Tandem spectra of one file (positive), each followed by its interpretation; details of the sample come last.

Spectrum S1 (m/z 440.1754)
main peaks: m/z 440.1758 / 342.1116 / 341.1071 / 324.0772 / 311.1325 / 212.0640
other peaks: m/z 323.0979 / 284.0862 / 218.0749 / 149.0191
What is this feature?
Neutral losses: C5H7NO3 to 311.1325. Likely formula C16H27N5O8 ([M+Na]+, ion C16H27N5NaO8+). A better scan would help confirm this. RT 0.4 min.

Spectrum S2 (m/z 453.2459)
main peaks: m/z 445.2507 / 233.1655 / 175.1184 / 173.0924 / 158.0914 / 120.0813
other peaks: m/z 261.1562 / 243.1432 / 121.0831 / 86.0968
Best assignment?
Low-mass fragments fit 120.0813 C8H10N+, 86.0968 C5H12N+. Commonly read as 120.0813 (phenylalanine immonium), though other structures fit. RT 2.8 min.

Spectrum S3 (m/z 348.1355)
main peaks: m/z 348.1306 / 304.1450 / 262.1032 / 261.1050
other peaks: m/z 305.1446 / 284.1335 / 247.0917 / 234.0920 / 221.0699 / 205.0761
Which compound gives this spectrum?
Neutral losses: CO2 to 304.1450. [M+H]+ of C17H18FN3O4, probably Ofloxacin impurity e, CC1COc2c(N3CCNCC3)c(F)cc3c(=O)c(C(=O)O)cn1c23. RT 2.8 min.
Structure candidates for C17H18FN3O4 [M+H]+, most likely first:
- Ofloxacin impurity e, CC1COc2c(N3CCNCC3)c(F)cc3c(=O)c(C(=O)O)cn1c23 76%
- none of these 24%

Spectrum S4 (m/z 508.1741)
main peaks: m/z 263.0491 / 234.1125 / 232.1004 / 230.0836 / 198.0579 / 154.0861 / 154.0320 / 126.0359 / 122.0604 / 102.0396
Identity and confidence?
No confident match or formula. RT 3.0 min.

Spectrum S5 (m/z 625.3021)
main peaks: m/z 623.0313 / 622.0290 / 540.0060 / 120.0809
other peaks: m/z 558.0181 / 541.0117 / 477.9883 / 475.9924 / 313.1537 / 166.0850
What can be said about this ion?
Best ion formula, uncertain: C36H41N4O6+. Another ion of the same compound would help confirm this. Much of the strong signal is not assigned to this ion. RT 3.1 min.

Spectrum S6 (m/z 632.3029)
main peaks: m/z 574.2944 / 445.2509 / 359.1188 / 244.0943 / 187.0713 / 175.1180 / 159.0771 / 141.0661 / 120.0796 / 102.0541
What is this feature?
Low-mass fragments fit 102.0541 C4H8NO2+. RT 3.2 min.

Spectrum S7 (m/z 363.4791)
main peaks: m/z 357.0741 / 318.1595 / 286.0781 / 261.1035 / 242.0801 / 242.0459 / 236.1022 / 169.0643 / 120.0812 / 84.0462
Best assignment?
Low-mass fragments fit 120.0812 C8H10N+, 84.0462 C4H6NO+. Commonly read as 120.0812 (phenylalanine immonium), 84.0462 (glutamate or glutamine fragment), though other structures fit. RT 3.4 min.

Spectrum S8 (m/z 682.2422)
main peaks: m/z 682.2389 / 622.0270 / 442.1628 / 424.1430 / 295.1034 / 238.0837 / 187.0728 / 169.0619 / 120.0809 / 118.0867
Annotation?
Low-mass fragments fit 118.0867 C5H12NO2+. RT 3.6 min.

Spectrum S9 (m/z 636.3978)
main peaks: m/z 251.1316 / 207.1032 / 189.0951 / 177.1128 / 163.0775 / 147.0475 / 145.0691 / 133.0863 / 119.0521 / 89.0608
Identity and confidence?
Low-mass fragments fit 89.0608 C4H9O2+. Commonly read as 89.0608 (polyethylene glycol unit), though other structures fit. RT 4.2 min.

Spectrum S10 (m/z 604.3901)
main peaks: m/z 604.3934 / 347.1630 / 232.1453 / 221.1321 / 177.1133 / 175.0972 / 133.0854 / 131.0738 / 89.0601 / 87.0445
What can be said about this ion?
Low-mass fragments fit 89.0601 C4H9O2+, 87.0445 C4H7O2+. Commonly read as 89.0601 (polyethylene glycol unit), though other structures fit. RT 4.3 min.

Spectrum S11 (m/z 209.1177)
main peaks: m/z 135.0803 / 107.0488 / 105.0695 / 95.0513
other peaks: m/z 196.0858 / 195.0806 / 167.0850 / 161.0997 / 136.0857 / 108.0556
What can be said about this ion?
Likely formula C12H16O3 ([M+H]+, ion C12H17O3+). RT 4.3 min.

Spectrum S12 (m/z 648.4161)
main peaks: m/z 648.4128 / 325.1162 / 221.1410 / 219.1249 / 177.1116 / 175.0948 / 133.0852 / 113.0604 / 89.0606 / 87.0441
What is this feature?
Likely formula C29H58O14 ([M+NH4]+, ion C29H62NO14+). A better scan would help confirm this. RT 4.3 min.
Structure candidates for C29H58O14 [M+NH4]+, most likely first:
- C=CCOCCOCCOCCOCCOCCOCCOCCOCCOCCOCCOCCOCCOCCO 45%
- none of these 55%

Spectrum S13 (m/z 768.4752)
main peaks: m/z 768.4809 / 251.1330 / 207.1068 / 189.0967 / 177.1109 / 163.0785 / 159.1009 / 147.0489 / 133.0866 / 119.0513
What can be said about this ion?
Unassigned. RT 4.3 min.

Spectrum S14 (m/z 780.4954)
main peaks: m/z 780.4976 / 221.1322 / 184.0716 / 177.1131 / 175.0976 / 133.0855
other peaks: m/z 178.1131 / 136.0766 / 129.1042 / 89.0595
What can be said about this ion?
Best ion formula, uncertain: C35H74NO17+. The call may need more than this one scan. RT 4.5 min.
Structure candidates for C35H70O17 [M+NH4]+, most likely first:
- C=CCOCCOCCOCCOCCOCCOCCOCCOCCOCCOCCOCCOCCOCCOCCOCCOCCO 16%
- none of these 84%

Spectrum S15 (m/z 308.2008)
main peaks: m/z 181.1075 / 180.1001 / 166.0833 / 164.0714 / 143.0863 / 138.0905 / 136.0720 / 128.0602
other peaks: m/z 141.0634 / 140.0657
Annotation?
The ion is C21H26NO+. A better scan would help confirm this. Much of the strong signal is not assigned to this ion. RT 4.6 min.

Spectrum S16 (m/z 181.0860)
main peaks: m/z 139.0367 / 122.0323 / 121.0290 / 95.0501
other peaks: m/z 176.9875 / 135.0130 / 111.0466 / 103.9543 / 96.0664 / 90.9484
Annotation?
Likely formula C10H12O3 ([M+H]+, ion C10H13O3+). A better scan would help confirm this. RT 4.6 min.

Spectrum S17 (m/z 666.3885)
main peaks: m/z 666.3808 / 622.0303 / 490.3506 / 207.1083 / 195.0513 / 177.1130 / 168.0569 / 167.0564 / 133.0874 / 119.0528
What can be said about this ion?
Tentative formulas, best first: C32H60NO11S+, score 0.13. RT 5.1 min.

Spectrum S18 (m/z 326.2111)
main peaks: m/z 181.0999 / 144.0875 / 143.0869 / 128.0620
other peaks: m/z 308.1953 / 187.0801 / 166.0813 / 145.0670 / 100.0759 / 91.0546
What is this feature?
Best ion formula, uncertain: C21H28NO2+. RT 5.6 min.

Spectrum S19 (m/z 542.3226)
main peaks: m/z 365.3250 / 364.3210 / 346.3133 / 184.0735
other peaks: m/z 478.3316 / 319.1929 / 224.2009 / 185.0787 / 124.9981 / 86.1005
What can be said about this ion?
Best ion formula, uncertain: C28H49NO7P+. RT 6.0 min.

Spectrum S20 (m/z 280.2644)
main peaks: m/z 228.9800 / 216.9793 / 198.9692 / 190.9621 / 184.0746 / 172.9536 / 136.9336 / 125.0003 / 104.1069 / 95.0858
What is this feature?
Low-mass fragments fit 104.1069 C5H14NO+, 95.0858 C7H11+. Commonly read as 104.1069 (choline), though other structures fit. RT 6.3 min.

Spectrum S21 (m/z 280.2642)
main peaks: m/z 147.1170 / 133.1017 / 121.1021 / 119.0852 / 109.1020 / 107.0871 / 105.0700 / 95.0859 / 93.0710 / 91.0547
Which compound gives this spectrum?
Likely the lipid FA 18:2 amide (C18H33NO, [M+H]+). RT 7.4 min.

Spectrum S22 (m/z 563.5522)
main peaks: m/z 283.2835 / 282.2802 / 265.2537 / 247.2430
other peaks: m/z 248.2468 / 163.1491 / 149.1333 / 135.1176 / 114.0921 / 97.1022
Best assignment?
The ion is C36H71N2O2+. A better scan would help confirm this. RT 7.8 min.

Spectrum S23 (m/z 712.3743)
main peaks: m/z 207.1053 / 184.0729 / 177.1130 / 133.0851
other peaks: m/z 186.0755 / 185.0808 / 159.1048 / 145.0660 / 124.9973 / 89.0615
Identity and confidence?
Low-mass fragments fit 89.0615 C4H9O2+. Tentative formulas, best first: C36H58NO11S+, score 0.17. RT 8.3 min.

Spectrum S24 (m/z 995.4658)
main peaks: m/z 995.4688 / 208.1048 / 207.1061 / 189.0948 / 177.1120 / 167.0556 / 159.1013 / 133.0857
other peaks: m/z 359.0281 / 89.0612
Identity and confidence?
Low-mass fragments fit 89.0612 C4H9O2+. Commonly read as 89.0612 (polyethylene glycol unit), though other structures fit. RT 10.2 min.

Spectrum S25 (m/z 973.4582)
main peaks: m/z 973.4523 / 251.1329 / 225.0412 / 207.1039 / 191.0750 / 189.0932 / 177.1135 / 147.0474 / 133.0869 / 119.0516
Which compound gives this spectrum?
Unassigned. RT 10.2 min.

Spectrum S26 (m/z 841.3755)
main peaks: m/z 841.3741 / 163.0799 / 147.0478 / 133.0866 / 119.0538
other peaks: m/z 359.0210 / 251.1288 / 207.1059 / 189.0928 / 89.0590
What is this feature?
Low-mass fragments fit 89.0590 C4H9O2+. Commonly read as 89.0590 (polyethylene glycol unit), though other structures fit. RT 10.3 min.

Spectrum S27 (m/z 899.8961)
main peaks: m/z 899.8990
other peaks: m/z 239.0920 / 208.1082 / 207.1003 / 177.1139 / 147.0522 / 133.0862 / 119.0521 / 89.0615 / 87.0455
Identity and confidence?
Low-mass fragments fit 89.0615 C4H9O2+, 87.0455 C4H7O2+. Commonly read as 89.0615 (polyethylene glycol unit), though other structures fit. RT 10.7 min.

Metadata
Species: Homo sapiens
MS platform: maXis
Sample: material: plasma
Study: S aureus infection biomarkers
